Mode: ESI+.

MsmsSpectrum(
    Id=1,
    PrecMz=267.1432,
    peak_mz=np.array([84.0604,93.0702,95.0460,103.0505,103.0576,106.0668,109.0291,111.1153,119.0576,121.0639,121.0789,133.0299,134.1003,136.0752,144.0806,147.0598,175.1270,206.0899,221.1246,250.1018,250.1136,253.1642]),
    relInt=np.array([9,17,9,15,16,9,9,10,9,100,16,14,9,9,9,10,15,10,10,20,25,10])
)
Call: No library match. No formula scored well. Neutral losses: NH3 to 250.1136. Small ions: 111.1153 C8H15+. Eluted at 6.4 min.

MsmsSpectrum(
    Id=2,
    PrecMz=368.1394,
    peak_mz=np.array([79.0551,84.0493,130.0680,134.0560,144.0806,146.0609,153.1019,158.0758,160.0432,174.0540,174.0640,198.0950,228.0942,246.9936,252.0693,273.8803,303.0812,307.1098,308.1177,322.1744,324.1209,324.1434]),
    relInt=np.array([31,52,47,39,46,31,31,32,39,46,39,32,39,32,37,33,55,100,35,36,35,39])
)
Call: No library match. No formula scored well. Neutral losses: C2H4O2 to 308.1177. Small ions: 79.0551 C6H7+. Eluted at 6.5 min.

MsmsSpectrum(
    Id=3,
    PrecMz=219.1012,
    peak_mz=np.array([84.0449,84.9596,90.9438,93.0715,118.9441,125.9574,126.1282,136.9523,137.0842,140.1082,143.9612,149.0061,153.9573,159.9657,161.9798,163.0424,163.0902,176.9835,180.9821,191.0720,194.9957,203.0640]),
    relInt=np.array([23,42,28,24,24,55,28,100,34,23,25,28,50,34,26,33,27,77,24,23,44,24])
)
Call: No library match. No formula scored well. Small ions: 93.0715 C7H9+. Eluted at 6.6 min.

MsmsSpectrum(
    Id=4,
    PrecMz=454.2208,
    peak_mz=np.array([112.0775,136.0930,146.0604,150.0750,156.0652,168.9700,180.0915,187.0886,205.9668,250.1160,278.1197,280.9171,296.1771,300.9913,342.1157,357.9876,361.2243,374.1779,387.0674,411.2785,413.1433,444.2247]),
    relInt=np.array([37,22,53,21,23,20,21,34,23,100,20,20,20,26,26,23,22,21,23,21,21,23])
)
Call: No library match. No formula scored well. Small ions: 112.0775 C6H10NO+. Eluted at 6.6 min.

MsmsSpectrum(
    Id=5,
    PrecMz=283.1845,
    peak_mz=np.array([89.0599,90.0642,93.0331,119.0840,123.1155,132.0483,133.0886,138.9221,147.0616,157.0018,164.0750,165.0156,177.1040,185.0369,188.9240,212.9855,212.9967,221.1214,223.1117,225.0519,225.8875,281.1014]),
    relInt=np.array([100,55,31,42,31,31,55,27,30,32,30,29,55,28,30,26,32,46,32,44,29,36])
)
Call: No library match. No formula scored well. Small ions: 89.0599 C4H9O2+. Eluted at 6.6 min.

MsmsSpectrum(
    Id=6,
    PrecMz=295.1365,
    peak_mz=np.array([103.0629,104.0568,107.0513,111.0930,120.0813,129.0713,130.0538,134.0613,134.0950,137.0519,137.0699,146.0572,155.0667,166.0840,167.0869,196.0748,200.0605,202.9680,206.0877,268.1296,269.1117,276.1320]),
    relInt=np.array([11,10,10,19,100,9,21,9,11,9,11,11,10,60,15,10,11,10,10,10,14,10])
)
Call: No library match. Candidate ion formulas, none certain: C11H23N2O5S+ 0.24. Small ions: 111.0930 C6H11N2+. Eluted at 6.7 min.

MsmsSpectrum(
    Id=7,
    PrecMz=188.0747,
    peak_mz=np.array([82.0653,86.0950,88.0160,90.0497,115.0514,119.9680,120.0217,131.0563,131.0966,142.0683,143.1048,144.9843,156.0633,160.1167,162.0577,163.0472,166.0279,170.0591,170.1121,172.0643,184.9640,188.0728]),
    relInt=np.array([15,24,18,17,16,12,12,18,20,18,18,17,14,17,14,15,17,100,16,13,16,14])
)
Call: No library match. No formula scored well. Neutral losses: CH2O2 to 142.0683. Small ions: 86.0950 C5H12N+. Eluted at 7.0 min.

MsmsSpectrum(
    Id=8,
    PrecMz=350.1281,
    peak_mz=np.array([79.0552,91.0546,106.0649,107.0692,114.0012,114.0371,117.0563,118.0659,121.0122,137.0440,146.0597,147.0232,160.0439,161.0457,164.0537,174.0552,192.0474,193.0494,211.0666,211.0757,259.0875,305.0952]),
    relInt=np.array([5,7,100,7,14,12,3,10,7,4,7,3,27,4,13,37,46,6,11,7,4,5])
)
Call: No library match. Candidate ion formulas, none certain: C14H24NO7S+ 0.13. Eluted at 7.0 min.

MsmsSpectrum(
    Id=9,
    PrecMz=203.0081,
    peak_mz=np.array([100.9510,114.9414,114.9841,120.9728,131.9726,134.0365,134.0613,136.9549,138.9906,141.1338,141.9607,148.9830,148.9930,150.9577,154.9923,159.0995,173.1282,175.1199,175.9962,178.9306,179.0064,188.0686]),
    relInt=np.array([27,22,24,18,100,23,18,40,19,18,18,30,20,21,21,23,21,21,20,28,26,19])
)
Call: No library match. No formula scored well. Neutral losses: HCN to 175.9962, CH2O2 + H2O to 138.9906. Eluted at 7.1 min.

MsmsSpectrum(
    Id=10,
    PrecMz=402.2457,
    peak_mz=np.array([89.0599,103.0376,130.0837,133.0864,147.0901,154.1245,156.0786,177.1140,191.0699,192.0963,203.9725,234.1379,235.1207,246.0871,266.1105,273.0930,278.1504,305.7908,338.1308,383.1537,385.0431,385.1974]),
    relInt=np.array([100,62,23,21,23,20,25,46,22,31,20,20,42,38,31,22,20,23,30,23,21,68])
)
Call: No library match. No formula scored well. Small ions: 154.1245 C9H16NO+, 103.0376 C4H7O3+, 89.0599 C4H9O2+. Eluted at 7.3 min.

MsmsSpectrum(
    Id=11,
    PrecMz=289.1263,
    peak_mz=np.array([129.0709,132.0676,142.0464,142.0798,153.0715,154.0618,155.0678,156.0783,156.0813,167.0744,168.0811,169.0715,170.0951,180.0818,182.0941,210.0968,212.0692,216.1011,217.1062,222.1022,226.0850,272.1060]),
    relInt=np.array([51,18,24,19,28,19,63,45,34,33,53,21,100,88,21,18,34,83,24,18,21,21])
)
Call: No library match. No formula scored well. Eluted at 7.3 min.

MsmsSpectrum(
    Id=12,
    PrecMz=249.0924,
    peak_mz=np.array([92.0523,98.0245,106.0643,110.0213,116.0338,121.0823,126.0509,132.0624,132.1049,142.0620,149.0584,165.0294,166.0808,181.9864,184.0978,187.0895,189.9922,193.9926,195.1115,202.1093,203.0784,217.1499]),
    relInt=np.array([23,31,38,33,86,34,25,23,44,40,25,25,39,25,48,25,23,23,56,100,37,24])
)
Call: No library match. No formula scored well. Small ions: 116.0338 C4H6NO3+, 98.0245 C4H4NO2+. Eluted at 7.3 min.

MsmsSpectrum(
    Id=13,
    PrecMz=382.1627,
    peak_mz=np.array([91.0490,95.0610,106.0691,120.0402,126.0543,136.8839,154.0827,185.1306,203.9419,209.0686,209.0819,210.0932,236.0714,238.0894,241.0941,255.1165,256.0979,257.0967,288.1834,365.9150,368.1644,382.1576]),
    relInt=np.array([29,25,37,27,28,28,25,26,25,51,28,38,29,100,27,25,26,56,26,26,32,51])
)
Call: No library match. No formula scored well. Small ions: 95.0610 C5H7N2+. Eluted at 7.4 min.

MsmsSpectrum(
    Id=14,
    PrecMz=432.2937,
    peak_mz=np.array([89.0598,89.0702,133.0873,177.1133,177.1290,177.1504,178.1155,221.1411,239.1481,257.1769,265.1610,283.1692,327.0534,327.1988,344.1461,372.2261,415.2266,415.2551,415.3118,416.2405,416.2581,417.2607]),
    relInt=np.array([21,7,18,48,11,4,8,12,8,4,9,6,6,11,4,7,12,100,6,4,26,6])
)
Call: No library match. No formula scored well. Small ions: 89.0702 C3H9N2O+, 89.0598 C4H9O2+. Eluted at 7.4 min.

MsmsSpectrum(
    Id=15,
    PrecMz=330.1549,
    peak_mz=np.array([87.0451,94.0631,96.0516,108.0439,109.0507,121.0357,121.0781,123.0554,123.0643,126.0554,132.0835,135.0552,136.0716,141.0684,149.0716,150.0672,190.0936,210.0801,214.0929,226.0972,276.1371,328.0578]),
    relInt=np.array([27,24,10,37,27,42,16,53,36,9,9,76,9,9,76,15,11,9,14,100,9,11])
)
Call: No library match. No formula scored well. Small ions: 87.0451 C4H7O2+. Eluted at 7.4 min.

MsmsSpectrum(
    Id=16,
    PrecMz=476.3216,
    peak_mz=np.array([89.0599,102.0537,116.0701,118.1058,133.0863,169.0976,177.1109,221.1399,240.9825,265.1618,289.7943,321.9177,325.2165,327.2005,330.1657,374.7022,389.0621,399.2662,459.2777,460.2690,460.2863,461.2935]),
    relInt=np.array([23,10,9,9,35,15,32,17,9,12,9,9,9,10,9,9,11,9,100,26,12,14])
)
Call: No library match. No formula scored well. Small ions: 116.0701 C5H10NO2+, 102.0537 C4H8NO2+, 89.0599 C4H9O2+. Eluted at 7.6 min.

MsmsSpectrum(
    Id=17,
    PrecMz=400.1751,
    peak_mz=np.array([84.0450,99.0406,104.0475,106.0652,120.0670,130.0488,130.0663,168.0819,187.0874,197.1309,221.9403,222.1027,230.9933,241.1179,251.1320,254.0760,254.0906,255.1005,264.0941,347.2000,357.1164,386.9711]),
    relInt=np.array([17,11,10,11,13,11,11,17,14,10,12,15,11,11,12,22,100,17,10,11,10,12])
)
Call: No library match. No formula scored well. Small ions: 84.0450 C4H6NO+. Eluted at 7.6 min.

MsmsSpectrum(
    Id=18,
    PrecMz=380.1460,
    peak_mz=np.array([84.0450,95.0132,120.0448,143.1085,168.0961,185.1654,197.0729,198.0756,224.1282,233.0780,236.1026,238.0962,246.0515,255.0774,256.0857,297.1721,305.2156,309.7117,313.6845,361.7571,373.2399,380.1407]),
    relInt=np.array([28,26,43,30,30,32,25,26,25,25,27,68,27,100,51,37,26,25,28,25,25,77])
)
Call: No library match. No formula scored well. Small ions: 143.1085 C8H15O2+, 84.0450 C4H6NO+. Eluted at 8.2 min.

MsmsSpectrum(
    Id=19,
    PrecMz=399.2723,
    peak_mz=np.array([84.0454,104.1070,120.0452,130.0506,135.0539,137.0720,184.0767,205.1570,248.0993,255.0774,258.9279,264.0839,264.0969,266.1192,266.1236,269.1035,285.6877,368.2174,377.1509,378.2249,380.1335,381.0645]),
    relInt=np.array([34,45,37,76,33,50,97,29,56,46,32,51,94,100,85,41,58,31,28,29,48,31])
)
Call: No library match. No formula scored well. Small ions: 104.1070 C5H14NO+, 84.0454 C4H6NO+. Eluted at 8.2 min.

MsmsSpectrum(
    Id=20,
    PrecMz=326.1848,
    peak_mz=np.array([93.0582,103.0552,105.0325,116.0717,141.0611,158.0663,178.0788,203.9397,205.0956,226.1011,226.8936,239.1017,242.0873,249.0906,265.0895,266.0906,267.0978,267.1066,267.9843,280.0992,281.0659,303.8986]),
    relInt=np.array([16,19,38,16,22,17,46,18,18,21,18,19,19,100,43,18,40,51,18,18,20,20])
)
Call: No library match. No formula scored well. Neutral losses: C3H9N to 267.1066. Small ions: 116.0717 C5H10NO2+. Eluted at 8.3 min.

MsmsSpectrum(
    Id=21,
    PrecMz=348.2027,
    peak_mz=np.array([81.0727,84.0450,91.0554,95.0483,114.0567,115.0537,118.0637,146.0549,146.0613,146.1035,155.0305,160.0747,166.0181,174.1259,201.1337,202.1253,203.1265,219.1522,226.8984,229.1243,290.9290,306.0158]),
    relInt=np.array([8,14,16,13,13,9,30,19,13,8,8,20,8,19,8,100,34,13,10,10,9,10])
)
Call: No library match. No formula scored well. Small ions: 114.0567 C5H8NO2+, 84.0450 C4H6NO+. Eluted at 9.0 min.

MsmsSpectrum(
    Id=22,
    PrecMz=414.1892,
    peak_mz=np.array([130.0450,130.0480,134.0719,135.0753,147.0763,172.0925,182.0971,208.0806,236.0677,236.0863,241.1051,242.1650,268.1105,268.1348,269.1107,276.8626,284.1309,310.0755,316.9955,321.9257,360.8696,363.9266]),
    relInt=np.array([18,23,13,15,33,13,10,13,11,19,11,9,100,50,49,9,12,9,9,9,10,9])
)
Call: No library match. Candidate ion formulas, none certain: C22H28N3O3S+ 0.25. Eluted at 9.1 min.
